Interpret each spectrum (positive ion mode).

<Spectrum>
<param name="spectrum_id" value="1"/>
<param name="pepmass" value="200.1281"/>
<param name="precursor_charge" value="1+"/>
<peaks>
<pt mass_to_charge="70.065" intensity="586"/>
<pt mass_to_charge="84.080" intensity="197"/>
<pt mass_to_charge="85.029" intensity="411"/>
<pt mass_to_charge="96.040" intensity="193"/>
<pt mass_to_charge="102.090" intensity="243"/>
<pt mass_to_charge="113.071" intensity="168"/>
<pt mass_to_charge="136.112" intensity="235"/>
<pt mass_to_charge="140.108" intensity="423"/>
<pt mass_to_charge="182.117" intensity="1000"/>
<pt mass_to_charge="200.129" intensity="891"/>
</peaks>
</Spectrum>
C10H18NO3+; most likely C10H17NO3 as [M+H]+. No structure assigned. This scan alone may not settle the call. Estimated probability 0.73. It comes off at 145 s.
Annotated peaks: 70.065 = C4H8N+; 84.080 = C5H10N+; 85.029 = C4H5O2+; 102.090 = C5H12NO+ loss of C5H6O2; 136.112 = C9H14N+ loss of CH2O2 + H2O; 182.117 = C10H16NO2+ loss of H2O; 200.129 = precursor

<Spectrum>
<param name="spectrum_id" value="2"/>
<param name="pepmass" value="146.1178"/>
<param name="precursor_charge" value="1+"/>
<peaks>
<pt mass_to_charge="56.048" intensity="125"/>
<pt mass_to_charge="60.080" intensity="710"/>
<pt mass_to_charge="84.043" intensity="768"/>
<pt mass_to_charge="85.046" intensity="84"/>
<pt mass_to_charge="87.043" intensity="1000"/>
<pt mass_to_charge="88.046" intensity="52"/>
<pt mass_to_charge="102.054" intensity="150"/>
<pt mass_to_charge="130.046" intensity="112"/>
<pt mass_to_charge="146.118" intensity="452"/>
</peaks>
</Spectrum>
Composition C7H16NO2+; not identified further. This scan alone may not settle the call. Estimated probability 0.98. It comes off at 83 s.
Candidates for C7H16NO2 [M]+, with the chance of each: Acetylcholine, CC(=O)OCC[N+](C)(C)C 0.06; Deoxycarnitine, C[N+](C)(C)CCCC(=O)O 0.04; 2-formyloxypropyl(trimethyl)azanium, CC(C[N+](C)(C)C)OC=O 0.03; not listed 0.87
Annotated peaks: 60.080 = C3H10N+ loss of C4H6O2; 84.043 = C4H6NO+ loss of C3H10O; 102.054 = C4H8NO2+ loss of C3H8; 146.118 = precursor

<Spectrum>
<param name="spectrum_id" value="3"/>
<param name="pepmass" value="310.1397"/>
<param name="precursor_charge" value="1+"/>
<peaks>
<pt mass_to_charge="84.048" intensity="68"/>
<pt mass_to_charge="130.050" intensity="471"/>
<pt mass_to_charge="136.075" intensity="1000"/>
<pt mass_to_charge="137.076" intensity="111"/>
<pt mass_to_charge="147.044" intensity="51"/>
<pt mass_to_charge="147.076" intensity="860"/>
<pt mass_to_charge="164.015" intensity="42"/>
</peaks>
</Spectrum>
Likely tyrosylglutamine, NC(=O)CCC(NC(=O)C(N)Cc1ccc(O)cc1)C(=O)O or a close isomer (C14H19N3O5, [M+H]+). Estimated probability 0.75. It comes off at 146 s.
Candidates for C14H19N3O5 [M+H]+, with the chance of each: tyrosylglutamine, NC(=O)CCC(NC(=O)C(N)Cc1ccc(O)cc1)C(=O)O 0.75; not listed 0.25
Annotated peaks: 130.050 = C5H8NO3+; 136.075 = C8H10NO+; 147.044 = C9H7O2+; 147.076 = C5H11N2O3+

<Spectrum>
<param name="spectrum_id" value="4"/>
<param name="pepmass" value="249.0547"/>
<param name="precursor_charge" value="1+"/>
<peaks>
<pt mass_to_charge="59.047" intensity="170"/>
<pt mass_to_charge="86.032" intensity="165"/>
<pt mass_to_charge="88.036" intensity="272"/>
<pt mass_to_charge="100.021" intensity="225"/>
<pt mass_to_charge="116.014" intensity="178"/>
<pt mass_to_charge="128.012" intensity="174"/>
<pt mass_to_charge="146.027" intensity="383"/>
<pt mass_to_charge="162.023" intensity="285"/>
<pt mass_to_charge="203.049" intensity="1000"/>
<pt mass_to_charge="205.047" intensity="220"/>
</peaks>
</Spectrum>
C8H13N2O5S+; most likely C8H12N2O5S as [M+H]+. No structure assigned. This scan alone may not settle the call. Estimated probability 0.76. It comes off at 152 s.
Annotated peaks: 100.021 = C4H6NS+; 146.027 = C5H8NO2S+; 203.049 = C7H11N2O3S+ loss of CH2O2

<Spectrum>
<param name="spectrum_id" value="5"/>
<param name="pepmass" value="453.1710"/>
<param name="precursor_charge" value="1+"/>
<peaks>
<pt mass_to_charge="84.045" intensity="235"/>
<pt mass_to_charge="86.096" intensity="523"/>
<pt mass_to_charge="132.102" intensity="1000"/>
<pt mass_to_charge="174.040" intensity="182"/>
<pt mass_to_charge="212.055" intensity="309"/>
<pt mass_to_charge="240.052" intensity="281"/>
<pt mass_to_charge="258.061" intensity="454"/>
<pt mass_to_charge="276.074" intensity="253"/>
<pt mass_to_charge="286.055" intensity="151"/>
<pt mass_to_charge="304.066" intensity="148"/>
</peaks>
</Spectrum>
Tentative composition C17H29N2O12+. Likely class: Carboxylic acids and derivatives. Estimated probability 0.70. It comes off at 181 s.
Annotated peaks: 84.045 = C4H6NO+; 86.096 = C5H12N+; 132.102 = C6H14NO2+; 174.040 = C6H8NO5+; 212.055 = C9H10NO5+; 240.052 = C13H8N2O3+•; 258.061 = C10H12NO7+; 304.066 = C11H14NO9+

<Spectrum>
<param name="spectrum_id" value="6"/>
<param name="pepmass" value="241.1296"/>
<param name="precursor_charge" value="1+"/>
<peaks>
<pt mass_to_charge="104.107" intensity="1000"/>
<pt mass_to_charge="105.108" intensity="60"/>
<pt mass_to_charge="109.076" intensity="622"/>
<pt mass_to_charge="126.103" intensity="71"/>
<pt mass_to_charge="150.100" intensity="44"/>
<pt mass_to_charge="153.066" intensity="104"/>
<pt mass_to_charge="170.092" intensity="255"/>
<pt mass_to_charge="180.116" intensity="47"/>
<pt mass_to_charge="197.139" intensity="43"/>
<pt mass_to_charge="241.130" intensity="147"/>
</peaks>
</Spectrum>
[M+H]+ of C10H16N4O3, probably Anserine, Cn1cncc1CC(NC(=O)CCN)C(=O)O. Likely class: Peptidomimetics. Estimated probability 0.81. It comes off at 79 s.
Candidates for C10H16N4O3 [M+H]+, with the chance of each: Anserine, Cn1cncc1CC(NC(=O)CCN)C(=O)O 0.81; Balenine, Cn1cnc(CC(NC(=O)CCN)C(=O)O)c1 0.03; not listed 0.16
Annotated peaks: 104.107 = C5H14NO+; 109.076 = C6H9N2+; 126.103 = C6H12N3+; 153.066 = C7H9N2O2+ (*C(Cc1cncn1C)C(=O)O); 170.092 = C7H12N3O2+ (*NC(Cc1cncn1C)C(=O)O); 197.139 = C9H17N4O+ loss of CO2; 241.130 = precursor

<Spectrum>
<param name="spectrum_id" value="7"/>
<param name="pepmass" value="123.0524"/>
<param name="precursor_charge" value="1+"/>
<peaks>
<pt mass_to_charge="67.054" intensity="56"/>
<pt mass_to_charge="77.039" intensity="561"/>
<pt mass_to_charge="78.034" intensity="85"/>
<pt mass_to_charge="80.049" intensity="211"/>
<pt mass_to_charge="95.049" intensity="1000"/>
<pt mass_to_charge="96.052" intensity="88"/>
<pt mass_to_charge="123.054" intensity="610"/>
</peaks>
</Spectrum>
Small ions: 80.049 C5H6N+. It comes off at 149 s.

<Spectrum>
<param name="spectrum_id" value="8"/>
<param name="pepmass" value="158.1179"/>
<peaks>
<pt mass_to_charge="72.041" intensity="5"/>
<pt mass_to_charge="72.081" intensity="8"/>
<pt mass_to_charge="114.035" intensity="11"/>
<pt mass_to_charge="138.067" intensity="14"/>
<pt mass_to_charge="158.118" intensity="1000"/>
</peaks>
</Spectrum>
C8H16NO2+; most likely C8H15NO2 as [M+H]+. No structure assigned. It comes off at 114 s.

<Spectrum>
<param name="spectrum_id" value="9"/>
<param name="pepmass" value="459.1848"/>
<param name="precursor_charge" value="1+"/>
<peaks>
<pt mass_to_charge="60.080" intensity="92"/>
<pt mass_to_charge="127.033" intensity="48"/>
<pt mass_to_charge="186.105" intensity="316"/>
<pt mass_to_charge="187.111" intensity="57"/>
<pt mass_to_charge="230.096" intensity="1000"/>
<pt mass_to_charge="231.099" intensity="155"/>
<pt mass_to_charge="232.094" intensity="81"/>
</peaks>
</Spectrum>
Tentatively Ergothioneine, C[N+](C)(C)C(Cc1cnc([S-])[nH]1)C(=O)O (C9H15N3O2S, [2M+H]+). Another ion of the same compound would help confirm this. Estimated probability 0.59. It comes off at 87 s.
Annotated peaks: 60.080 = C3H10N+; 127.033 = C5H7N2S+; 186.105 = C8H16N3S+; 232.094 = C9H18N3S2+

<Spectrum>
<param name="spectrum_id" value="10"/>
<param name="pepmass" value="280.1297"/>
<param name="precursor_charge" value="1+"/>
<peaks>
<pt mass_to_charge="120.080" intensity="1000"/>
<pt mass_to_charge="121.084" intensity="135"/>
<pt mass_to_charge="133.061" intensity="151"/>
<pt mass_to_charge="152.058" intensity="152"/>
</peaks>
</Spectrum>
Tentatively Phe-Asn, NC(=O)CC(NC(=O)C(N)Cc1ccccc1)C(=O)O or a related isomer (C13H17N3O4, [M+H]+). Estimated probability 0.66. It comes off at 261 s.
Candidates for C13H17N3O4 [M+H]+, with the chance of each: Phe-Asn, NC(=O)CC(NC(=O)C(N)Cc1ccccc1)C(=O)O 0.66; not listed 0.34
Annotated peaks: 120.080 = C8H10N+; 133.061 = C4H9N2O3+; 152.058 = C7H8N2O2+•

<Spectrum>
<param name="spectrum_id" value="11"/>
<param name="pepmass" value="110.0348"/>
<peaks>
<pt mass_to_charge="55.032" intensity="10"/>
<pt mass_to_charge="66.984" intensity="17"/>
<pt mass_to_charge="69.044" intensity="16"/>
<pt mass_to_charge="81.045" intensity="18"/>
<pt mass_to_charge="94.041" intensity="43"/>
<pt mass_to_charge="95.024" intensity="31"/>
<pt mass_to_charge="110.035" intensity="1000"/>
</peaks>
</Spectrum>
No annotation. It comes off at 147 s.

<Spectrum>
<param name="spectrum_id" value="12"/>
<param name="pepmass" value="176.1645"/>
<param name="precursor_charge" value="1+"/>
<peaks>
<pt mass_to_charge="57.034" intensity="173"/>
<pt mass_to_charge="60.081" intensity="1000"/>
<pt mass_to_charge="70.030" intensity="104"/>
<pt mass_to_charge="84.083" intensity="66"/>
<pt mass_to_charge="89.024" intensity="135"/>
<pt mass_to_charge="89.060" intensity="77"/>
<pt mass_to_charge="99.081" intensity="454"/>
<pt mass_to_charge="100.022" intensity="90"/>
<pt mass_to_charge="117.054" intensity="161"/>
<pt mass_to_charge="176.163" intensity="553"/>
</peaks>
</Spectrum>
Tentative composition C9H22NO2+. The call may need more than this one scan. Estimated probability 0.77. It comes off at 87 s.
Candidates for C9H22NO2 [M]+, with the chance of each: CCC(O)CC(O)C[N+](C)(C)C (in silico) 0.12; 5,6-dihydroxyhexyl(trimethyl)azanium, C[N+](C)(C)CCCCC(O)CO 0.03; not listed 0.85
Annotated peaks: 57.034 = C3H5O+; 60.081 = C3H10N+; 99.081 = C6H11O+ loss of C3H11NO; 176.163 = precursor

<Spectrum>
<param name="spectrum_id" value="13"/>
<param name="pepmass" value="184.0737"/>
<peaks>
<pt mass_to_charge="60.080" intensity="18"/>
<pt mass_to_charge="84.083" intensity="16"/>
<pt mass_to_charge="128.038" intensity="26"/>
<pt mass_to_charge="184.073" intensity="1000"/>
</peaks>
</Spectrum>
Composition C5H15NO4P+; not identified further. This scan alone may not settle the call. It comes off at 92 s.

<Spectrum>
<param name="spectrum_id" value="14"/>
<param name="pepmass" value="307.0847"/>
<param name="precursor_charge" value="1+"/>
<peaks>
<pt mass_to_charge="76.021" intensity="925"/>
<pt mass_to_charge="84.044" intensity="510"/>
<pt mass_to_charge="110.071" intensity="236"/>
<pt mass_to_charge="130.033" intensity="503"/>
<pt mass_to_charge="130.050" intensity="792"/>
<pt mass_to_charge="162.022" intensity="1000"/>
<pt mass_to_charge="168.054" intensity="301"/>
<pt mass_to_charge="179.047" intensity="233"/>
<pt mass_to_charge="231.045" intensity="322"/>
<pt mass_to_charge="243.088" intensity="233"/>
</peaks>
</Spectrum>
Small ions: 84.044 C4H6NO+. Possible markers: 84.044 (glutamate or glutamine fragment). It comes off at 260 s.

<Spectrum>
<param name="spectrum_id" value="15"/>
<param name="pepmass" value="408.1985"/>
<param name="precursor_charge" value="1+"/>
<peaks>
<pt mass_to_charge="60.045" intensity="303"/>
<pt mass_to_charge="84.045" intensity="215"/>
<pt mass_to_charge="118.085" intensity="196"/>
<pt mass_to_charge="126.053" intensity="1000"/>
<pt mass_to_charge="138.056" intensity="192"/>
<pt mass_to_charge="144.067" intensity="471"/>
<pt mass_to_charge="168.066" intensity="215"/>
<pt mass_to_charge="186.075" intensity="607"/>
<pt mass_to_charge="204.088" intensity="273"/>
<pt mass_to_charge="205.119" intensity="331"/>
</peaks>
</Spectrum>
C16H30N3O9+; most likely C16H29N3O9 as [M+H]+. No structure assigned. Likely class: Organooxygen compounds. Estimated probability 0.97. It comes off at 203 s.
Candidates for C16H29N3O9 [M+H]+, with the chance of each: CC(=O)NC1C(OCC(N)C(=O)NC(C(=O)O)C(C)C)OC(CO)C(O)C1O (in silico) 0.20; not listed 0.80
Annotated peaks: 60.045 = C2H6NO+; 84.045 = C4H6NO+; 138.056 = C7H8NO2+; 168.066 = C8H10NO3+; 186.075 = C8H12NO4+; 204.088 = C8H14NO5+; 205.119 = C8H17N2O4+

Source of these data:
Organism: Homo sapiens
Mass spectrometer: 6545 Q-TOF LC/MS
Material: lung cancer cell lysate
Strain: A549
Study: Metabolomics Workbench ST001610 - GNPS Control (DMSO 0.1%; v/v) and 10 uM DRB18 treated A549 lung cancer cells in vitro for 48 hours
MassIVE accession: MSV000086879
